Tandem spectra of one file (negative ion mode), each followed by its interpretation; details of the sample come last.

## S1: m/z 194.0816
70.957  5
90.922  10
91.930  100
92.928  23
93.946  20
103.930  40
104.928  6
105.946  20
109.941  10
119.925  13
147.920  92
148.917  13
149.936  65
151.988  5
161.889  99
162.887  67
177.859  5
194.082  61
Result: Reads as inorganic or metal-containing ion. The spectrum may be mixed. It comes off at 26.1 min. CE 21.5.

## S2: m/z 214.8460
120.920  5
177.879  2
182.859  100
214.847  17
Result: Reads as inorganic or metal-containing ion. This scan alone may not settle the call. The spectrum may be mixed. It comes off at 26.1 min. CE 21.5.

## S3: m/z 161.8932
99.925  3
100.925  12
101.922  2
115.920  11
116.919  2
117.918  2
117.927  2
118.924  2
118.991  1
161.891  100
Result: Reads as inorganic or metal-containing ion. The spectrum may be mixed. It comes off at 26.1 min. CE 21.5.

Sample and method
Source: Solanum lycopersicum
Mass spectrometer: Thermo Q Exactive Plus Orbitrap
Preparation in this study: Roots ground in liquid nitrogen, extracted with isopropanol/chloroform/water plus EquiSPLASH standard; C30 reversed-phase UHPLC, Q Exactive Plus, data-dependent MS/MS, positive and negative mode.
Material: roots
Extract: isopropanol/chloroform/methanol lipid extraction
Strain: Moneymaker
Method: C30 reversed phase, negative mode
Treatment: control (no waterlogging)
Data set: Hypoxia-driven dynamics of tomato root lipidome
